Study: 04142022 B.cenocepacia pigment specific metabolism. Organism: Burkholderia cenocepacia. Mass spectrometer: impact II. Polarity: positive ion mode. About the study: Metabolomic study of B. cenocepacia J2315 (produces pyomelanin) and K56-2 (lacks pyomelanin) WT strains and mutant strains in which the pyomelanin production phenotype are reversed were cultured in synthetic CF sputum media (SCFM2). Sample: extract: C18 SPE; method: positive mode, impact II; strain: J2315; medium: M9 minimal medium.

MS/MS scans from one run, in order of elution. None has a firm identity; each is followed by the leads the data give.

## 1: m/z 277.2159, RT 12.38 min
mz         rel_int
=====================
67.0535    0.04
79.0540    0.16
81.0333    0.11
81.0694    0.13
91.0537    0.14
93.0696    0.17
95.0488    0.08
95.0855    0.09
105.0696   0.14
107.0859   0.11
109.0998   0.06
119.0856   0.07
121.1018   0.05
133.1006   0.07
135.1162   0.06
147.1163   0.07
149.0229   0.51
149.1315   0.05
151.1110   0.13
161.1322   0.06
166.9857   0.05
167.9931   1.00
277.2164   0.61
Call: Ion formula C18H29O2+; adduct and structure open. Another ion of the same compound would help confirm this.

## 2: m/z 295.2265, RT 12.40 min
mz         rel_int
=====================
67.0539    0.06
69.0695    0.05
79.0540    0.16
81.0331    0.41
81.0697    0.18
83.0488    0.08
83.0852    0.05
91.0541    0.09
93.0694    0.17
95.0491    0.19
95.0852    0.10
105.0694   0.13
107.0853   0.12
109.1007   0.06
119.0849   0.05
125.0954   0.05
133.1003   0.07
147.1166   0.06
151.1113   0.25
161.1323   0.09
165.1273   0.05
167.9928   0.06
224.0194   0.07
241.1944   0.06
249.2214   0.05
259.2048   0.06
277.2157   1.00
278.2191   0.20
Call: Precursor loses H2O to 277.2157. A weak lead: FA 18:3;O, C18H30O3, [M+H]+. Estimated probability 0.55.

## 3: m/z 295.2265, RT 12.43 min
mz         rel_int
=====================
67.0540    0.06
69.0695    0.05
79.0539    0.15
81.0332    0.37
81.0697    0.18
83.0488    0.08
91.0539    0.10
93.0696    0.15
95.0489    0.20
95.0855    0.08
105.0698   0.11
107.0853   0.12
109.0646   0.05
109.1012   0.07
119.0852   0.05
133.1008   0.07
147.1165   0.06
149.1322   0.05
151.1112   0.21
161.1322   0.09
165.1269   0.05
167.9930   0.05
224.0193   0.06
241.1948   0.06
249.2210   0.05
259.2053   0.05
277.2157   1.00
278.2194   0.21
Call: Precursor loses H2O to 277.2157. A weak lead: FA 18:3;O, C18H30O3, [M+H]+. Estimated probability 0.55.

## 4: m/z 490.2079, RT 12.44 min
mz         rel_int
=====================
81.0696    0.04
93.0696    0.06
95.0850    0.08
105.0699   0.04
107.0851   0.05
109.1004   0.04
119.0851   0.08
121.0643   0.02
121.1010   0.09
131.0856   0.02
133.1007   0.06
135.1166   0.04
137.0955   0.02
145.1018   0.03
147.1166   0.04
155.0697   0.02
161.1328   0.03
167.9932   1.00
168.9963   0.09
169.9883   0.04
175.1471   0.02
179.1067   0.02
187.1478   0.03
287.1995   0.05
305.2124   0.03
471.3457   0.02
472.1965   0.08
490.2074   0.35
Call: By mass alone: 133.1007 C10H13+, 121.1010 C9H13+, 119.0851 C9H11+, 95.0850 C7H11+, 93.0696 C7H9+.

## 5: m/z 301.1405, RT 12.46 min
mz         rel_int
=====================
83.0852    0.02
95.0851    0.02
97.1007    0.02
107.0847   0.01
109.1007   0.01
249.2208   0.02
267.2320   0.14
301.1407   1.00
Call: By mass alone: 109.1007 C8H13+, 107.0847 C8H11+, 97.1007 C7H13+, 95.0851 C7H11+, 83.0852 C6H11+.

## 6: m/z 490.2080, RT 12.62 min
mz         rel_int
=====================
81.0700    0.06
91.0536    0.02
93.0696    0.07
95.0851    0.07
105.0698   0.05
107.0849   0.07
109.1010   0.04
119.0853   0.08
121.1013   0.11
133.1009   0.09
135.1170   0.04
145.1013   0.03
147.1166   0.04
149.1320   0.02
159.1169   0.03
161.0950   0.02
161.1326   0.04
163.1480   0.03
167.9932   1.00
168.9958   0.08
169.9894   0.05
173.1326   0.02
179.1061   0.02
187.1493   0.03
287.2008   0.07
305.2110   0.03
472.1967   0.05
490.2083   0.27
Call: By mass alone: 133.1009 C10H13+, 121.1013 C9H13+, 119.0853 C9H11+, 107.0849 C8H11+, 95.0851 C7H11+.

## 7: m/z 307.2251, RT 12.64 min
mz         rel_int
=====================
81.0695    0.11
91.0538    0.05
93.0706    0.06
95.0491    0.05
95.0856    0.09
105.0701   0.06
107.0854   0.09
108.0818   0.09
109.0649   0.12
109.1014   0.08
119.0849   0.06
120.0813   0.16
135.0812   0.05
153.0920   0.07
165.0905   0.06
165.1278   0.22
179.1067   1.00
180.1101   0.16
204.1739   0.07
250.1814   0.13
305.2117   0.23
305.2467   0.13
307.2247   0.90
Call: By mass alone: 109.1014 C8H13+, 109.0649 C7H9O+, 107.0854 C8H11+, 95.0856 C7H11+, 81.0695 C6H9+. Formula candidates: C19H31O3+ (score 0.15, explains 50%).

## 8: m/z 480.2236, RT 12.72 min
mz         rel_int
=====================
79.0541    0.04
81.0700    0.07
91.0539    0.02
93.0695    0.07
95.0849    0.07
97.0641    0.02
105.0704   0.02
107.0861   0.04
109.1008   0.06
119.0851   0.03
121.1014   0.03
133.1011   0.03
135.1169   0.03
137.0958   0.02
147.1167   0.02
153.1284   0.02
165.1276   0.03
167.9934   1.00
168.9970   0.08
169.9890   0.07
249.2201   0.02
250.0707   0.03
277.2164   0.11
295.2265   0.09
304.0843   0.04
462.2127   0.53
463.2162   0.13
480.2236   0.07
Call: Precursor loses H2O to 462.2127. C25H38NO4S2+; most likely C25H37NO4S2 as [M+H]+. No structure assigned. Likely class: Benzothiazoles. Estimated probability 0.77.

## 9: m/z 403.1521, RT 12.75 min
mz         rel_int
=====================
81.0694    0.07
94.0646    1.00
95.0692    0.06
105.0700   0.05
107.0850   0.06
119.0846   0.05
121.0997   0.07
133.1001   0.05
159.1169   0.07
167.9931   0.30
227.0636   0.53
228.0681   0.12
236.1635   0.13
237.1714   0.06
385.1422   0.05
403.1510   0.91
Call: By mass alone: 159.1169 C12H15+, 107.0850 C8H11+, 105.0700 C8H9+, 94.0646 C6H8N+, 81.0694 C6H9+.

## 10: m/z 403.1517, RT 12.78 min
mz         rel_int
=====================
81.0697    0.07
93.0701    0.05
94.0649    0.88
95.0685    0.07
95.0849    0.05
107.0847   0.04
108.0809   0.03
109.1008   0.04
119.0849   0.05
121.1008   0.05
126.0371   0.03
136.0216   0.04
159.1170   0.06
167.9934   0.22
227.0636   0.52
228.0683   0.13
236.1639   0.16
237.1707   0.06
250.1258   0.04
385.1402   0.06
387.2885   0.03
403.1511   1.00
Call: By mass alone: 159.1170 C12H15+, 121.1008 C9H13+, 94.0649 C6H8N+, 93.0701 C7H9+, 81.0697 C6H9+.

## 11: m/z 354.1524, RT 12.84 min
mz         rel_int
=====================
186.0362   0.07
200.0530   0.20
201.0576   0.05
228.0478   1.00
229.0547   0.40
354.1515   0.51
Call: Formula candidates: C21H24NO2S+ (score 0.13, explains 91%).

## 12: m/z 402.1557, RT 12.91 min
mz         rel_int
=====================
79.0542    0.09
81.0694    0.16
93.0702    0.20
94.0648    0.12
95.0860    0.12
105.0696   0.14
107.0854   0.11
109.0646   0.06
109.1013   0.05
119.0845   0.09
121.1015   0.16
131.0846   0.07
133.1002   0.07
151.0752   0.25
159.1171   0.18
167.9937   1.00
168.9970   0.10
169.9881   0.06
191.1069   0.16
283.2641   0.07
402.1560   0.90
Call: By mass alone: 159.1171 C12H15+, 151.0752 C9H11O2+, 121.1015 C9H13+, 93.0702 C7H9+, 81.0694 C6H9+.

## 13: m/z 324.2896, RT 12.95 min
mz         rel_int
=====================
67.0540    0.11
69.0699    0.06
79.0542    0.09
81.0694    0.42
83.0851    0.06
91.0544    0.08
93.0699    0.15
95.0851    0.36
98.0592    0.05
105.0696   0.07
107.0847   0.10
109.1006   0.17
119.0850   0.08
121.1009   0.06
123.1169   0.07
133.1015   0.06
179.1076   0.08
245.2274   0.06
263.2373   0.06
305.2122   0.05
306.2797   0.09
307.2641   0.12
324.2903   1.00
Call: Precursor loses H2O to 306.2797. C20H38NO2+; most likely C20H37NO2 as [M+H]+. No structure assigned. Estimated probability 0.96.

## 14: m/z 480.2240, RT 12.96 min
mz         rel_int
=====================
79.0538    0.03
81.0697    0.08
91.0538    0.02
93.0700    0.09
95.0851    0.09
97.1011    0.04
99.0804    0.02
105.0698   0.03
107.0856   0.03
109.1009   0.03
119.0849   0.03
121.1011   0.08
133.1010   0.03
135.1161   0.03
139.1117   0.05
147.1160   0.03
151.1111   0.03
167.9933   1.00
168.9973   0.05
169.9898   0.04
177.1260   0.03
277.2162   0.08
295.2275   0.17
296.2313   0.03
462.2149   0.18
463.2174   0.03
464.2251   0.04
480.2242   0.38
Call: C25H38NO4S2+; most likely C25H37NO4S2 as [M+H]+. No structure assigned. Estimated probability 0.78.

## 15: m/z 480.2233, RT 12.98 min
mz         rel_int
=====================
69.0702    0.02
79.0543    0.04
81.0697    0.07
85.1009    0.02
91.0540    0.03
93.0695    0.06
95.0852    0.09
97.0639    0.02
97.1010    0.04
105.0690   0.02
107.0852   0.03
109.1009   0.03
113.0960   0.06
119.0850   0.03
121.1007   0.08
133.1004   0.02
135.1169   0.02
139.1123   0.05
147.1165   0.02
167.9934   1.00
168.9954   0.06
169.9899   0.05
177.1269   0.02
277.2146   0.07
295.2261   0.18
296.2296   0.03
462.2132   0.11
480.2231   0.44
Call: Precursor loses H2O to 462.2132. C25H38NO4S2+; most likely C25H37NO4S2 as [M+H]+. No structure assigned. Likely class: Benzothiazoles. Estimated probability 0.78.
